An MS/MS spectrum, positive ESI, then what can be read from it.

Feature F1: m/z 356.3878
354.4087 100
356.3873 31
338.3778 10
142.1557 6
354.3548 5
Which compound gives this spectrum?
Best ion formula, uncertain: C23H50NO+. A better scan would help confirm this. Much of the strong signal is not assigned to this ion. It comes off at 11.7 min.

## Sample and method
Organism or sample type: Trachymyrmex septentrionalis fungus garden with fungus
Mass spectrometer: maXis
Run details: extract: dichloromethane-methanol 2:1; method: C18 reverse phase, ESI positive, maXis Q-TOF; material: fungus garden; strain: JKS1884
Data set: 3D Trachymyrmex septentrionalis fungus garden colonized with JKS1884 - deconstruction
